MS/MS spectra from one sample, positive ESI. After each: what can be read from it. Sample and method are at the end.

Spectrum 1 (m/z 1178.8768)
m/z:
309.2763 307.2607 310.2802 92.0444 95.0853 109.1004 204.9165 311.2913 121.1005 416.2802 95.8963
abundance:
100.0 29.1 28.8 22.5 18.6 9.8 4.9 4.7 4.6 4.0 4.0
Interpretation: Small ions: 109.1004 C8H13+, 95.0853 C7H11+. RT 20.3 min.

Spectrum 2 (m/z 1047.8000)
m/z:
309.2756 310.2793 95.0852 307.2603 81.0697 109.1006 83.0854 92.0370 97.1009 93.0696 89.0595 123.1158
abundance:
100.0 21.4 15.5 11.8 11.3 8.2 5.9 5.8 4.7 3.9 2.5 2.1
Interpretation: Small ions: 109.1006 C8H13+, 95.0852 C7H11+, 83.0854 C6H11+, 81.0697 C6H9+. RT 20.5 min.

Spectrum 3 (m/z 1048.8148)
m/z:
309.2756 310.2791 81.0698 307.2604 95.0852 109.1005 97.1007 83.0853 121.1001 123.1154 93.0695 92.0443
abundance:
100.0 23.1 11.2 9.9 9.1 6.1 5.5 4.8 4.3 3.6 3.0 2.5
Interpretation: Ion C58H114NO14+, likely [M+NH4]+ of C58H110O14; structure open. (p = 0.89). RT 20.6 min.
Assigned peaks: 81.0698 = C6H9+; 83.0853 = C6H11+; 95.0852 = C7H11+; 97.1007 = C7H13+; 109.1005 = C8H13+; 121.1001 = C9H13+; 307.2604 = C20H35O2+; 309.2756 = C20H37O2+
Ranked candidates for C58H110O14 [M+NH4]+: CCCCCCCCC=CCCCCCCCC(=O)OCCOCCOCCOCCOCCOCCOCCOCCOCCOCCOCCOC(=O)CCCCCCCC=CCCCCCCCC (in silico) (0.20); none of these (0.80)

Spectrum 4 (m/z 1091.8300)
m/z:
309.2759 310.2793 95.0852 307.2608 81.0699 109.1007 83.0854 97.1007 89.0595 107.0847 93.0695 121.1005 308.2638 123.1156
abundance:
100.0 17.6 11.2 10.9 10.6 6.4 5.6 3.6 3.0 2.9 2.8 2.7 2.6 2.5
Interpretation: Small ions: 109.1007 C8H13+, 95.0852 C7H11+, 83.0854 C6H11+, 81.0699 C6H9+. RT 20.5 min.

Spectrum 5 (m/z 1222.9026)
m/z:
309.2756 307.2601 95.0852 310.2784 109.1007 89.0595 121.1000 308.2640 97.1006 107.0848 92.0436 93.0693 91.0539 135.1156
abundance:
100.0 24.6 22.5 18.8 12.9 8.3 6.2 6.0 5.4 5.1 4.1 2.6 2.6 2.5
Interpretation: Ion C66H128NO18+, likely [2M+NH4]+ of C33H62O9; structure open. This ion alone may not settle the call. (p = 0.88). RT 20.6 min.
Assigned peaks: 95.0852 = C7H11+; 97.1006 = C7H13+; 107.0848 = C8H11+; 109.1007 = C8H13+; 121.1000 = C9H13+; 307.2601 = C20H35O2+; 309.2756 = C20H37O2+

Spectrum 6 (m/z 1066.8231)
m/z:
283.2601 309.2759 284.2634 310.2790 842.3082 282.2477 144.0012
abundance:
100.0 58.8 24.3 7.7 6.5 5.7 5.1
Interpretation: Ion C58H116NO15+, likely [M+NH4]+ of C58H112O15; structure open. (p = 0.73). RT 20.4 min.
Assigned peaks: 283.2601 = C18H35O2+; 309.2759 = C20H37O2+
Ranked candidates for C58H112O15 [M+NH4]+: CCCCCCCCC=CCCCCCCCC(=O)OCCOCCOCCOCCOCCOCCOCCOCCOCCOCCOCCOCCOC(=O)CCCCCCCCCCCCCCC (in silico) (0.18); none of these (0.82)

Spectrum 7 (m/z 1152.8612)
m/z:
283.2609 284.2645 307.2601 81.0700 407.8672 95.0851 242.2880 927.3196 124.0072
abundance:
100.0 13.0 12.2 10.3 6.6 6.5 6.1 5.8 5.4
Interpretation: Small ions: 95.0851 C7H11+, 81.0700 C6H9+. RT 20.3 min.

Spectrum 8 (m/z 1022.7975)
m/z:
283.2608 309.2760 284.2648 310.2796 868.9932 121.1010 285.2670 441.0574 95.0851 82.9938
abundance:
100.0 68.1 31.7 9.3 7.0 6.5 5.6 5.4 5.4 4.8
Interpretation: Small ions: 121.1010 C9H13+, 95.0851 C7H11+. RT 20.4 min.

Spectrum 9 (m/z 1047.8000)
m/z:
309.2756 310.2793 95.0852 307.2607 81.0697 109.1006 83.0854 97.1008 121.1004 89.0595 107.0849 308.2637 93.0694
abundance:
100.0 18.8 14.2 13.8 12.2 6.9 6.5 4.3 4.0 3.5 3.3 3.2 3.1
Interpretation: Small ions: 109.1006 C8H13+, 95.0852 C7H11+, 83.0854 C6H11+, 81.0697 C6H9+. RT 20.3 min.

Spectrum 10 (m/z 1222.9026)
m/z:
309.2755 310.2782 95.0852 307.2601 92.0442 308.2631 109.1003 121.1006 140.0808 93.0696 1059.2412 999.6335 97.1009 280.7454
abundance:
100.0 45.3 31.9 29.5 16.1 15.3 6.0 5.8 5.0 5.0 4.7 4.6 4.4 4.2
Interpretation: Ion C66H128NO18+, likely [2M+NH4]+ of C33H62O9; structure open. This ion alone may not settle the call. (p = 0.88). RT 20.5 min.
Assigned peaks: 93.0696 = C7H9+; 95.0852 = C7H11+; 97.1009 = C7H13+; 109.1003 = C8H13+; 121.1006 = C9H13+; 307.2601 = C20H35O2+; 309.2755 = C20H37O2+

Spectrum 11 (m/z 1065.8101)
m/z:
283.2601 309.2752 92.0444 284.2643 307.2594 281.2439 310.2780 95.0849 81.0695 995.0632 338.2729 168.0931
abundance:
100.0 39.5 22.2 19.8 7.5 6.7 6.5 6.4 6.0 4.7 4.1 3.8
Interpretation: Small ions: 95.0849 C7H11+, 81.0695 C6H9+. RT 20.6 min.

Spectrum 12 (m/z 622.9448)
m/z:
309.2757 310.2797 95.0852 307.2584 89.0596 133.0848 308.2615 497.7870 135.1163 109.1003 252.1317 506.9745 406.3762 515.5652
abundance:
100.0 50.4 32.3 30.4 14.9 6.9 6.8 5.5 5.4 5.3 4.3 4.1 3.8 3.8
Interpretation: Small ions: 135.1163 C10H15+, 109.1003 C8H13+, 95.0852 C7H11+, 89.0596 C4H9O2+. RT 20.7 min.

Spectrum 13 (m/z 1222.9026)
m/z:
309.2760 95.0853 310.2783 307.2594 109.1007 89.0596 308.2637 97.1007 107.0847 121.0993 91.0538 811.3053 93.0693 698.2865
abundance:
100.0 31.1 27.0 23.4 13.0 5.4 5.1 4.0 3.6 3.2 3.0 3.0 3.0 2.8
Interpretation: Ion C66H128NO18+, likely [2M+NH4]+ of C33H62O9; structure open. This ion alone may not settle the call. (p = 0.88). RT 20.5 min.
Assigned peaks: 95.0853 = C7H11+; 109.1007 = C8H13+; 309.2760 = C20H37O2+

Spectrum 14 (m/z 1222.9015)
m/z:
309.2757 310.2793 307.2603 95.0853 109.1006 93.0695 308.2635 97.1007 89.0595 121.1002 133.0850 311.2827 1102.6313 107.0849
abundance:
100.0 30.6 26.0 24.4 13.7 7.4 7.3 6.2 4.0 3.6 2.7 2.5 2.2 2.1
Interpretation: Ion C66H128NO18+, likely [2M+NH4]+ of C33H62O9; structure open. This ion alone may not settle the call. (p = 0.88). RT 20.6 min.
Assigned peaks: 93.0695 = C7H9+; 95.0853 = C7H11+; 97.1007 = C7H13+; 109.1006 = C8H13+; 307.2603 = C20H35O2+; 309.2757 = C20H37O2+

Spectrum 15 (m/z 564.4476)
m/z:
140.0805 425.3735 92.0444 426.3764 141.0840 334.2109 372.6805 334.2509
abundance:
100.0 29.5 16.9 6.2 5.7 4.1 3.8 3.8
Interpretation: Small ions: 140.0805 C6H10N3O+. Candidate ion formulas, none certain: C36H58N3O2+, score 0.38. RT 20.3 min.

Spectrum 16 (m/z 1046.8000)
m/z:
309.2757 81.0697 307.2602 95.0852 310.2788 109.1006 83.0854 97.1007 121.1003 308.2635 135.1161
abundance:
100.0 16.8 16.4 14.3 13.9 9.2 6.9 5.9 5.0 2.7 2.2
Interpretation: Small ions: 109.1006 C8H13+, 97.1007 C7H13+, 95.0852 C7H11+, 83.0854 C6H11+, 81.0697 C6H9+. RT 20.5 min.

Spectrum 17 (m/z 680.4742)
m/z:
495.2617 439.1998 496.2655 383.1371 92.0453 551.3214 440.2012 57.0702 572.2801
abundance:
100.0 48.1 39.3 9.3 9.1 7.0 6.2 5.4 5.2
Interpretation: [M+NH4]+ of C42H63O4P; a weak lead is Tris(2,4-di-tert-butylphenyl)phosphate, CC(C)(C)c1ccc(OP(=O)(Oc2ccc(C(C)(C)C)cc2C(C)(C)C)Oc2ccc(C(C)(C)C)cc2C(C)(C)C)c(C(C)(C)C)c1 or something close to it. (p = 0.62). RT 20.6 min.
Assigned peaks: 57.0702 = C4H9+; 383.1371 = C22H24O4P+; 439.1998 = C26H32O4P+; 495.2617 = C30H40O4P+
Ranked candidates for C42H63O4P [M+NH4]+: Tris(2,4-di-tert-butylphenyl)phosphate, CC(C)(C)c1ccc(OP(=O)(Oc2ccc(C(C)(C)C)cc2C(C)(C)C)Oc2ccc(C(C)(C)C)cc2C(C)(C)C)c(C(C)(C)C)c1 (0.47); tris(3,5-ditert-butylphenyl) phosphate, CC(C)(C)c1cc(OP(=O)(Oc2cc(C(C)(C)C)cc(C(C)(C)C)c2)Oc2cc(C(C)(C)C)cc(C(C)(C)C)c2)cc(C(C)(C)C)c1 (0.03); none of these (0.50)

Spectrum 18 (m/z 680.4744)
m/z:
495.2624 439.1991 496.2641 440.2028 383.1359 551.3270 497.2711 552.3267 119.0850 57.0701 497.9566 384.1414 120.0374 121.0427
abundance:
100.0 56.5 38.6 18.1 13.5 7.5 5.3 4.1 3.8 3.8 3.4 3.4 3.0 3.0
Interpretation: Tentative composition C42H67NO4P+. This ion alone may not settle the call. (p = 0.87). RT 20.4 min.
Assigned peaks: 439.1991 = C26H32O4P+; 495.2624 = C30H40O4P+; 551.3270 = C34H48O4P+

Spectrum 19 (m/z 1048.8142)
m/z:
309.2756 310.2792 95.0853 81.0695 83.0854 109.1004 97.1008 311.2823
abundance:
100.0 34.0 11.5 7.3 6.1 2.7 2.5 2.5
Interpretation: Ion C58H114NO14+, likely [M+NH4]+ of C58H110O14; structure open. (p = 0.88). RT 20.3 min.
Assigned peaks: 81.0695 = C6H9+; 83.0854 = C6H11+; 95.0853 = C7H11+; 309.2756 = C20H37O2+
Ranked candidates for C58H110O14 [M+NH4]+: CCCCCCCCC=CCCCCCCCC(=O)OCCOCCOCCOCCOCCOCCOCCOCCOCCOCCOCCOC(=O)CCCCCCCC=CCCCCCCCC (in silico) (0.20); none of these (0.80)

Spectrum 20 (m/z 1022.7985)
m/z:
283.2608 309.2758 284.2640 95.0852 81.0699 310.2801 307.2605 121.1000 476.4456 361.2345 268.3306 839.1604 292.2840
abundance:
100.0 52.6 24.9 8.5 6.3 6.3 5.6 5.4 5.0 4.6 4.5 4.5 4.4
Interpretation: Small ions: 121.1000 C9H13+, 95.0852 C7H11+, 81.0699 C6H9+. RT 20.5 min.

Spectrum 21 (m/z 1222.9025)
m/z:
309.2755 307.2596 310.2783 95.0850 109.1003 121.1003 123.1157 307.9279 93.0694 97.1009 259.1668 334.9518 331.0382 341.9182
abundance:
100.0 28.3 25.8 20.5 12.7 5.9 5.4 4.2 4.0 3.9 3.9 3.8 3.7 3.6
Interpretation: Ion C66H128NO18+, likely [2M+NH4]+ of C33H62O9; structure open. This ion alone may not settle the call. (p = 0.88). RT 20.3 min.
Assigned peaks: 95.0850 = C7H11+; 109.1003 = C8H13+; 121.1003 = C9H13+; 123.1157 = C9H15+; 307.2596 = C20H35O2+; 309.2755 = C20H37O2+

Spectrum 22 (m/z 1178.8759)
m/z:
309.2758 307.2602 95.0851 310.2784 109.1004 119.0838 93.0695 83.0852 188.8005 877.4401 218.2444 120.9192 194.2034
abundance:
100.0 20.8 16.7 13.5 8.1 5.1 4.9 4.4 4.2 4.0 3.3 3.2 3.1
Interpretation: Small ions: 109.1004 C8H13+, 95.0851 C7H11+. RT 20.4 min.

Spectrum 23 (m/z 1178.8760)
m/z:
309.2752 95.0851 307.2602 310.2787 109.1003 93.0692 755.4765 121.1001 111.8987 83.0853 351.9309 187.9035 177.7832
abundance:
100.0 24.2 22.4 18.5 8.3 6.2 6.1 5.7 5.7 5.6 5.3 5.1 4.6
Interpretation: Small ions: 121.1001 C9H13+, 109.1003 C8H13+, 95.0851 C7H11+, 93.0692 C7H9+, 83.0853 C6H11+. RT 20.4 min.

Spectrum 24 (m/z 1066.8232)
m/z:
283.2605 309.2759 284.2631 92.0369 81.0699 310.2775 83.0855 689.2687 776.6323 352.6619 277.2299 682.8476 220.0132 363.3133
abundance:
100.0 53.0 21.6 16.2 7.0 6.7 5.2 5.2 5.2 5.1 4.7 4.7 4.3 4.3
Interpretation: Ion C58H116NO15+, likely [M+NH4]+ of C58H112O15; structure open. (p = 0.71). RT 20.6 min.
Assigned peaks: 81.0699 = C6H9+; 83.0855 = C6H11+; 283.2605 = C18H35O2+; 309.2759 = C20H37O2+
Ranked candidates for C58H112O15 [M+NH4]+: CCCCCCCCC=CCCCCCCCC(=O)OCCOCCOCCOCCOCCOCCOCCOCCOCCOCCOCCOCCOC(=O)CCCCCCCCCCCCCCC (in silico) (0.18); none of these (0.82)

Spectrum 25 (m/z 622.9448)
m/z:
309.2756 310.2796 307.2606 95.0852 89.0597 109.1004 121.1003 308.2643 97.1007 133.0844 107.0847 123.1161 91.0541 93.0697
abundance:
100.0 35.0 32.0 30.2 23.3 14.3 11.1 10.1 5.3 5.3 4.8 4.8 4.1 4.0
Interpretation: Small ions: 121.1003 C9H13+, 109.1004 C8H13+, 97.1007 C7H13+, 95.0852 C7H11+, 89.0597 C4H9O2+. Often a marker: 89.0597 (polyethylene glycol unit); isomers are possible. RT 20.6 min.

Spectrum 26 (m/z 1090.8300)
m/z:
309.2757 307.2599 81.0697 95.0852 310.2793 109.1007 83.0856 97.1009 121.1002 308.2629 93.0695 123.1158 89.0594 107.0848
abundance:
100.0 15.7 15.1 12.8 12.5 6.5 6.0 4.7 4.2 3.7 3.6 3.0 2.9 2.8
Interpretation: Tentative composition C60H116NO15+. (p = 0.61). RT 20.6 min.
Assigned peaks: 81.0697 = C6H9+; 83.0856 = C6H11+; 95.0852 = C7H11+; 97.1009 = C7H13+; 109.1007 = C8H13+; 121.1002 = C9H13+; 307.2599 = C20H35O2+; 309.2757 = C20H37O2+
Ranked candidates for C60H112O15 [M+NH4]+: CCCCCC=CCC=CCCCCCCCC(=O)OCCOCCOCCOCCOCCOCCOCCOCCOCCOCCOCCOCCOC(=O)CCCCCCCC=CCCCCCCCC (in silico) (0.12); none of these (0.88)

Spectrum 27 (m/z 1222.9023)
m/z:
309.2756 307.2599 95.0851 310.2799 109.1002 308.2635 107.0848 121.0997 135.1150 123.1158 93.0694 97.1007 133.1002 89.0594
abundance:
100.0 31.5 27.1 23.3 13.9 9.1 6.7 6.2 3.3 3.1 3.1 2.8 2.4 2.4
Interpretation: Ion C66H128NO18+, likely [2M+NH4]+ of C33H62O9; structure open. This ion alone may not settle the call. (p = 0.88). RT 20.4 min.
Assigned peaks: 95.0851 = C7H11+; 107.0848 = C8H11+; 109.1002 = C8H13+; 121.0997 = C9H13+; 307.2599 = C20H35O2+; 309.2756 = C20H37O2+

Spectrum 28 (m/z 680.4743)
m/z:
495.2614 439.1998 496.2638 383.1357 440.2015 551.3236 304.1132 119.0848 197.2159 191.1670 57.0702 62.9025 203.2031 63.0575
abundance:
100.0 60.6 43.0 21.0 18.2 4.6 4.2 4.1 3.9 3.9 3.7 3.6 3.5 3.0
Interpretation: Tentative composition C42H67NO4P+. This ion alone may not settle the call. (p = 0.80). RT 20.4 min.
Assigned peaks: 119.0848 = C9H11+; 439.1998 = C26H32O4P+; 495.2614 = C30H40O4P+; 551.3236 = C34H48O4P+

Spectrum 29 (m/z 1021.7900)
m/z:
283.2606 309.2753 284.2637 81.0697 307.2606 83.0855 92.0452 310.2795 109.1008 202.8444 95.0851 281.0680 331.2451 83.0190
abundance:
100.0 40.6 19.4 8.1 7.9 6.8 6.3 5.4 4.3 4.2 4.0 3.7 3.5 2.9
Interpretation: Small ions: 83.0855 C6H11+, 81.0697 C6H9+. RT 20.5 min.

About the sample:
Species: Theonella swinhoei
Instrument: Q Exactive
Strain: yellow chemotype
Material: whole sponge
Study: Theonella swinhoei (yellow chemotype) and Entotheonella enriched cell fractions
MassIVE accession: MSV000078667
